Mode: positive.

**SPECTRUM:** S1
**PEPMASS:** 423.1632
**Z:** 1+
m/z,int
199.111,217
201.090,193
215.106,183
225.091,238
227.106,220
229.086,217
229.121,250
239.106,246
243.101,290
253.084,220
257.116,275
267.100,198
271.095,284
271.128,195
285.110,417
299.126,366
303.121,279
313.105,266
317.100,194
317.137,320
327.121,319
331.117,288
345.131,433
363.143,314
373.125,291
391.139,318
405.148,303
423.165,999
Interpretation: Ion C21H27O9+, likely [M+H]+ of C21H26O9; structure open. Estimated probability 0.80. RT 405 s.
Annotated peaks: 199.111: C14H15O+ | 201.090: C13H13O2+ | 215.106: C14H15O2+ | 225.091: C15H13O2+ | 227.106: C15H15O2+ | 229.086: C14H13O3+ | 229.121: C15H17O2+ | 239.106: C16H15O2+ | 243.101: C15H15O3+ | 257.116: C16H17O3+ | 271.095: C16H15O4+ | 285.110: C17H17O4+ | 299.126: C18H19O4+ | 303.121: C17H19O5+ | 313.105: C18H17O5+ | 317.100: C17H17O6+ | 317.137: C18H21O5+ | 327.121: C19H19O5+ (C2H8O4 lost) | 331.117: C18H19O6+ (C3H8O3 lost) | 345.131: C19H21O6+ (C2H6O3 lost) | 363.143: C19H23O7+ (C2H4O2 lost) | 423.165: C21H27O9+ (precursor)

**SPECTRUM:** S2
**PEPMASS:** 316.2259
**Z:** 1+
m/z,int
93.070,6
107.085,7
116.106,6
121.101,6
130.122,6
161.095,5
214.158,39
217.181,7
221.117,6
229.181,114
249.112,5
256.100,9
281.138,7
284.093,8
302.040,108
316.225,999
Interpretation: Tentative composition C20H30NO2+. A better scan would help confirm this. Estimated probability 0.85. RT 407 s.
Annotated peaks: 93.070: C7H9+ | 107.085: C8H11+ | 121.101: C9H13+ | 161.095: C11H13O+ | 214.158: C15H20N+ | 229.181: C16H23N+• | 316.225: C20H30NO2+ (precursor)

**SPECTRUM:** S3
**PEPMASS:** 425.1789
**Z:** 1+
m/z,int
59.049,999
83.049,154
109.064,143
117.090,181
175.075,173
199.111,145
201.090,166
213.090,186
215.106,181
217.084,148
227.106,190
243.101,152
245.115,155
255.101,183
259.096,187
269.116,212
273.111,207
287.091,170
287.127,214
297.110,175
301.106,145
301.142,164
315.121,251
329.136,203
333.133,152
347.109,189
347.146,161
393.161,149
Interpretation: Ion C21H29O9+, likely [M+H]+ of C21H28O9; structure open. Estimated probability 0.83. RT 411 s.
Annotated peaks: 59.049: C3H7O+ | 83.049: C5H7O+ | 109.064: C7H9O+ | 117.090: C6H13O2+ | 175.075: C11H11O2+ | 199.111: C14H15O+ | 201.090: C13H13O2+ | 213.090: C14H13O2+ | 215.106: C14H15O2+ | 227.106: C15H15O2+ | 243.101: C15H15O3+ | 259.096: C15H15O4+ | 273.111: C16H17O4+ | 287.127: C17H19O4+ | 301.142: C18H21O4+ | 315.121: C18H19O5+ | 333.133: C18H21O6+ (C3H8O3 lost)

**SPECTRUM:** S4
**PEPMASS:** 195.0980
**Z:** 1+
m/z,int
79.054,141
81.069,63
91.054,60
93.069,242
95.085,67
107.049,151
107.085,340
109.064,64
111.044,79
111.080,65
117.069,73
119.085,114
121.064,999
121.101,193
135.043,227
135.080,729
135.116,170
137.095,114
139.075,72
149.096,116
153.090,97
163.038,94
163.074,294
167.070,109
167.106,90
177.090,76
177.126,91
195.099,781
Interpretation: Tentative composition C9H16NaO3+. The call may need more than this one scan. Estimated probability 0.73. RT 411 s.
Annotated peaks: 79.054: C6H7+ | 81.069: C6H9+ | 91.054: C7H7+ | 93.069: C7H9+ | 95.085: C7H11+ | 107.049: C7H7O+ (C2H9NaO2 lost) | 107.085: C8H11+ (CH5NaO3 lost) | 109.064: C7H9O+ (C2H7NaO2 lost) | 111.044: C6H7O2+ (C3H9NaO lost) | 111.080: C7H11O+ (C2H5NaO2 lost) | 117.069: C9H9+ (H7NaO3 lost) | 119.085: C9H11+ (H5NaO3 lost) | 121.064: C8H9O+ (CH7NaO2 lost) | 121.101: C9H13+ (H3NaO3 lost) | 135.080: C9H11O+ (H5NaO2 lost) | 137.095: C9H13O+ (H3NaO2 lost) | 139.075: C8H11O2+ (CH5NaO lost) | 153.090: C9H13O2+ (H3NaO lost) | 195.099: C9H16NaO3+ (precursor)

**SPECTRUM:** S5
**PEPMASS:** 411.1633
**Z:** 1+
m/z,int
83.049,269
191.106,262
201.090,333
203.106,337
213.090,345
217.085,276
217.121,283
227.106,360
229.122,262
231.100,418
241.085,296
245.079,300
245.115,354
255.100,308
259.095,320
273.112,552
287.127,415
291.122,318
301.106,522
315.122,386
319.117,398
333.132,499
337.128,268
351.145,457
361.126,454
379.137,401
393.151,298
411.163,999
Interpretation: Ion C20H27O9+, likely [M+H]+ of C20H26O9; structure open. Estimated probability 0.90. RT 412 s.
Annotated peaks: 83.049: C5H7O+ | 191.106: C12H15O2+ | 201.090: C13H13O2+ | 203.106: C13H15O2+ | 213.090: C14H13O2+ | 217.085: C13H13O3+ | 217.121: C14H17O2+ | 227.106: C15H15O2+ | 229.122: C15H17O2+ | 231.100: C14H15O3+ | 245.079: C14H13O4+ | 259.095: C15H15O4+ | 273.112: C16H17O4+ | 287.127: C17H19O4+ | 291.122: C16H19O5+ | 301.106: C17H17O5+ | 315.122: C18H19O5+ (C2H8O4 lost) | 319.117: C17H19O6+ (C3H8O3 lost) | 333.132: C18H21O6+ (C2H6O3 lost) | 337.128: C17H21O7+ (C3H6O2 lost) | 361.126: C19H21O7+ (CH6O2 lost) | 379.137: C19H23O8+ (CH4O lost) | 411.163: C20H27O9+ (precursor)

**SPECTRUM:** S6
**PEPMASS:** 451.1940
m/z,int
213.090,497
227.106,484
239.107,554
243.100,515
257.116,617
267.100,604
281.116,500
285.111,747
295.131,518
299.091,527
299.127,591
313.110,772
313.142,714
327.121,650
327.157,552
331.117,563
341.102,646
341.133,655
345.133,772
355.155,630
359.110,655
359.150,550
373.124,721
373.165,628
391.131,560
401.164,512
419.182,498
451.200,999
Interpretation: Composition C23H31O9+; not identified further. A better scan would help confirm this. RT 413 s.

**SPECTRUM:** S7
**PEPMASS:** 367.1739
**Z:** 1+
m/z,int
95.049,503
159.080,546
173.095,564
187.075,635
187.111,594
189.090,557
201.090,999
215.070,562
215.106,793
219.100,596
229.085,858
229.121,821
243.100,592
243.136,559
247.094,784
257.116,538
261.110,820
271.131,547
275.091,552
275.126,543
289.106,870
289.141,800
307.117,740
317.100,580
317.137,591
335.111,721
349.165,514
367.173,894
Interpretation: Ion C19H27O7+, likely [M+H]+ of C19H26O7; structure open. Estimated probability 0.89. RT 413 s.
Annotated peaks: 95.049: C6H7O+ | 159.080: C11H11O+ | 173.095: C12H13O+ | 187.075: C12H11O2+ | 187.111: C13H15O+ | 189.090: C12H13O2+ | 201.090: C13H13O2+ | 215.106: C14H15O2+ | 229.121: C15H17O2+ | 243.136: C16H19O2+ | 257.116: C16H17O3+ | 275.126: C16H19O4+ (C3H8O3 lost) | 289.106: C16H17O5+ (C3H10O2 lost) | 307.117: C16H19O6+ (C3H8O lost) | 317.137: C18H21O5+ (CH6O2 lost) | 349.165: C19H25O6+ (H2O lost) | 367.173: C19H27O7+ (precursor)

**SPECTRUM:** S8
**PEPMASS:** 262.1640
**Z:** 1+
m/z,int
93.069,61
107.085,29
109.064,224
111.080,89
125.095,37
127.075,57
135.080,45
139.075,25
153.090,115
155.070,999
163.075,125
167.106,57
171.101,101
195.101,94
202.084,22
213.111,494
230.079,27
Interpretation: Ion C12H24NO5+, likely [M+NH4]+ of C12H20O5; structure open. Estimated probability 0.99. RT 414 s.
Annotated peaks: 93.069: C7H9+ | 109.064: C7H9O+ | 111.080: C7H11O+ | 127.075: C7H11O2+ | 135.080: C9H11O+ | 153.090: C9H13O2+ | 163.075: C10H11O2+ (C2H13NO3 lost) | 167.106: C10H15O2+ (C2H9NO3 lost) | 171.101: C9H15O3+ (C3H9NO2 lost) | 195.101: C11H15O3+ (CH9NO2 lost) | 213.111: C11H17O4+ (CH7NO lost)

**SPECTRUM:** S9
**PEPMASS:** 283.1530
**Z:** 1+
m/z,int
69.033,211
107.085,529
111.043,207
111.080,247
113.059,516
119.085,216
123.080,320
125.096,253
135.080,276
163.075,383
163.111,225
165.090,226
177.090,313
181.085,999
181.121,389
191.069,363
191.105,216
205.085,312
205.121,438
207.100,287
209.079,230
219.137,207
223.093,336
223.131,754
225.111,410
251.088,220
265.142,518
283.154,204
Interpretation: Ion C15H23O5+, likely [M+H]+ of C15H22O5; structure open. Estimated probability 0.89. RT 414 s.
Annotated peaks: 69.033: C4H5O+ | 107.085: C8H11+ | 111.043: C6H7O2+ | 111.080: C7H11O+ | 113.059: C6H9O2+ | 119.085: C9H11+ | 123.080: C8H11O+ | 125.096: C8H13O+ | 135.080: C9H11O+ | 163.075: C10H11O2+ | 163.111: C11H15O+ | 165.090: C10H13O2+ | 177.090: C11H13O2+ | 181.085: C10H13O3+ | 181.121: C11H17O2+ | 191.105: C12H15O2+ (C3H8O3 lost) | 205.085: C12H13O3+ (C3H10O2 lost) | 205.121: C13H17O2+ (C2H6O3 lost) | 207.100: C12H15O3+ (C3H8O2 lost) | 219.137: C14H19O2+ (CH2O2 + H2O lost) | 225.111: C12H17O4+ (C3H6O lost) | 265.142: C15H21O4+ (H2O lost) | 283.154: C15H23O5+ (precursor)

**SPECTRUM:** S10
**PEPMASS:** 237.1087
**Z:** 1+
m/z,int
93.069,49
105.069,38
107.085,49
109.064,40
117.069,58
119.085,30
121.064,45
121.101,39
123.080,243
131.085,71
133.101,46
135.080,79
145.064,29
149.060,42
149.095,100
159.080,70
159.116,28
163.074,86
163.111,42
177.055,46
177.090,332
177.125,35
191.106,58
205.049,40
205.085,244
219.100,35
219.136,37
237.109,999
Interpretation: Ion C11H18NaO4+, likely [M+Na]+ of C11H18O4; structure open. Another ion of the same compound would help confirm this. Estimated probability 0.79. RT 415 s.
Annotated peaks: 93.069: C7H9+ | 105.069: C8H9+ | 107.085: C8H11+ | 109.064: C7H9O+ | 117.069: C9H9+ | 119.085: C9H11+ | 121.064: C8H9O+ | 121.101: C9H13+ | 123.080: C8H11O+ | 131.085: C10H11+ | 133.101: C10H13+ | 135.080: C9H11O+ | 145.064: C10H9O+ (CH9NaO3 lost) | 149.060: C9H9O2+ (C2H9NaO2 lost) | 149.095: C10H13O+ (CH5NaO3 lost) | 159.080: C11H11O+ (H7NaO3 lost) | 163.074: C10H11O2+ (CH7NaO2 lost) | 163.111: C11H15O+ (H3NaO3 lost) | 177.090: C11H13O2+ (H5NaO2 lost) | 237.109: C11H18NaO4+ (precursor)

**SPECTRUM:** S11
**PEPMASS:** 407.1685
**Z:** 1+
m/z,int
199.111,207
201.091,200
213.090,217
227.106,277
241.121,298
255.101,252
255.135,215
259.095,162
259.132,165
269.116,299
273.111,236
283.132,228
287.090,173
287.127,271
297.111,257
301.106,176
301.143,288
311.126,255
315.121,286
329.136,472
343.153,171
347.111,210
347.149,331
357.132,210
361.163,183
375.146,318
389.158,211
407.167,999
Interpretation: Ion C21H27O8+, likely [M+H]+ of C21H26O8; structure open. Estimated probability 0.86. RT 416 s.
Annotated peaks: 199.111: C14H15O+ | 201.091: C13H13O2+ | 213.090: C14H13O2+ | 227.106: C15H15O2+ | 241.121: C16H17O2+ | 255.101: C16H15O3+ | 259.095: C15H15O4+ | 259.132: C16H19O3+ | 269.116: C17H17O3+ | 273.111: C16H17O4+ | 283.132: C18H19O3+ | 287.090: C16H15O5+ | 287.127: C17H19O4+ | 297.111: C18H17O4+ | 301.106: C17H17O5+ | 301.143: C18H21O4+ | 311.126: C19H19O4+ (C2H8O4 lost) | 315.121: C18H19O5+ (C3H8O3 lost) | 329.136: C19H21O5+ (C2H6O3 lost) | 343.153: C20H23O5+ (CH2O2 + H2O lost) | 347.111: C18H19O7+ (C3H8O lost) | 347.149: C19H23O6+ (C2H4O2 lost) | 357.132: C20H21O6+ (CH6O2 lost) | 361.163: C20H25O6+ (CH2O2 lost) | 389.158: C21H25O7+ (H2O lost) | 407.167: C21H27O8+ (precursor)

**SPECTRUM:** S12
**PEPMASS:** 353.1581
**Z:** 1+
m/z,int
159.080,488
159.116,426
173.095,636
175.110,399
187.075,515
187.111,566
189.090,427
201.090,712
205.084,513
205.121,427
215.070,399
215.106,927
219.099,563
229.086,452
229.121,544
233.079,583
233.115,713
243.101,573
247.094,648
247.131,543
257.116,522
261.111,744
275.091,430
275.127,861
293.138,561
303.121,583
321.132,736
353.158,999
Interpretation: Ion C18H25O7+, likely [M+H]+ of C18H24O7; structure open. Estimated probability 0.87. RT 416 s.
Annotated peaks: 159.080: C11H11O+ | 159.116: C12H15+ | 173.095: C12H13O+ | 175.110: C12H15O+ | 187.075: C12H11O2+ | 187.111: C13H15O+ | 189.090: C12H13O2+ | 201.090: C13H13O2+ | 205.084: C12H13O3+ | 205.121: C13H17O2+ | 215.106: C14H15O2+ | 229.121: C15H17O2+ | 233.079: C13H13O4+ | 243.101: C15H15O3+ | 257.116: C16H17O3+ (C2H8O4 lost) | 261.111: C15H17O4+ (C3H8O3 lost) | 275.091: C15H15O5+ (C3H10O2 lost) | 275.127: C16H19O4+ (C2H6O3 lost) | 293.138: C16H21O5+ (C2H4O2 lost) | 303.121: C17H19O5+ (CH6O2 lost) | 321.132: C17H21O6+ (CH4O lost) | 353.158: C18H25O7+ (precursor)

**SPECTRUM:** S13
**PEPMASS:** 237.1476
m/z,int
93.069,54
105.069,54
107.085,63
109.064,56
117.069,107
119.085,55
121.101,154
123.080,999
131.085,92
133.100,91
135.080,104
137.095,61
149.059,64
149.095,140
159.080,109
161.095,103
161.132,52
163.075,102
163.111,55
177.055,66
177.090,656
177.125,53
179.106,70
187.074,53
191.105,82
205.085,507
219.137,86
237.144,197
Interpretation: Ion C14H21O3+, likely [M+H]+ of C14H20O3; structure open. Estimated probability 0.85. RT 418 s.
Annotated peaks: 93.069: C7H9+ | 105.069: C8H9+ | 107.085: C8H11+ | 109.064: C7H9O+ | 117.069: C9H9+ | 119.085: C9H11+ | 121.101: C9H13+ | 123.080: C8H11O+ | 131.085: C10H11+ | 133.100: C10H13+ | 135.080: C9H11O+ | 137.095: C9H13O+ | 149.059: C9H9O2+ (C5H12O lost) | 149.095: C10H13O+ (C4H8O2 lost) | 159.080: C11H11O+ (C3H10O2 lost) | 161.095: C11H13O+ (C3H8O2 lost) | 161.132: C12H17+ (C2H4O3 lost) | 163.075: C10H11O2+ (C4H10O lost) | 163.111: C11H15O+ (C3H6O2 lost) | 177.090: C11H13O2+ (C3H8O lost) | 179.106: C11H15O2+ (C3H6O lost) | 191.105: C12H15O2+ (C2H6O lost) | 219.137: C14H19O2+ (H2O lost)

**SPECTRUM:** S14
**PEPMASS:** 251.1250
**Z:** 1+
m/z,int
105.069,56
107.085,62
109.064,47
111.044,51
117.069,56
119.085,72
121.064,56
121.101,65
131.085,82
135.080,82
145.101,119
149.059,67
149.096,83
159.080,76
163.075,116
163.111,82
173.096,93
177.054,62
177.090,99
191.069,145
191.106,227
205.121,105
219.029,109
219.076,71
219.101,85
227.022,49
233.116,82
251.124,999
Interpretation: Ion C12H20NaO4+, likely [M+Na]+ of C12H20O4; structure open. A better scan would help confirm this. Estimated probability 0.85. RT 418 s.
Annotated peaks: 105.069: C8H9+ | 107.085: C8H11+ | 109.064: C7H9O+ | 111.044: C6H7O2+ | 117.069: C9H9+ | 119.085: C9H11+ | 121.064: C8H9O+ | 121.101: C9H13+ | 131.085: C10H11+ | 135.080: C9H11O+ | 145.101: C11H13+ | 149.059: C9H9O2+ | 149.096: C10H13O+ | 159.080: C11H11O+ (CH9NaO3 lost) | 163.075: C10H11O2+ (C2H9NaO2 lost) | 163.111: C11H15O+ (CH5NaO3 lost) | 173.096: C12H13O+ (H7NaO3 lost) | 177.090: C11H13O2+ (CH7NaO2 lost) | 191.106: C12H15O2+ (H5NaO2 lost) | 251.124: C12H20NaO4+ (precursor)

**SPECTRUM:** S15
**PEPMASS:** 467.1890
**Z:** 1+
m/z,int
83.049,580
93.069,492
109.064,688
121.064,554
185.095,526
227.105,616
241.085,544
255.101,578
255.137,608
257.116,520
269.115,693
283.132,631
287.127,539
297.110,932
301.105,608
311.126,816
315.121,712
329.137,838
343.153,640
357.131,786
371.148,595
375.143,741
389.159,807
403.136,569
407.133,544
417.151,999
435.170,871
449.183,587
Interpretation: Tentative composition C23H31O10+. Estimated probability 0.86. RT 423 s.
Annotated peaks: 83.049: C5H7O+ | 93.069: C7H9+ | 109.064: C7H9O+ | 121.064: C8H9O+ | 185.095: C13H13O+ | 227.105: C15H15O2+ | 241.085: C15H13O3+ | 255.101: C16H15O3+ | 255.137: C17H19O2+ | 257.116: C16H17O3+ | 283.132: C18H19O3+ | 287.127: C17H19O4+ | 301.105: C17H17O5+ | 315.121: C18H19O5+ | 329.137: C19H21O5+ | 343.153: C20H23O5+ | 371.148: C21H23O6+ (C2H8O4 lost) | 375.143: C20H23O7+ (C3H8O3 lost) | 389.159: C21H25O7+ (C2H6O3 lost) | 407.133: C20H23O9+ (C3H8O lost)

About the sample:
Source given for the study: environmental samples
Preparation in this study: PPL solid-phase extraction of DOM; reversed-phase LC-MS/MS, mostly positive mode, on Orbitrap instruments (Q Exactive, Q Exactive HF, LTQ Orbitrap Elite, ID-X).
Material: algae extract 45% in marine DOM
Extract: PPL solid-phase extraction
Method: laboratory 16
Data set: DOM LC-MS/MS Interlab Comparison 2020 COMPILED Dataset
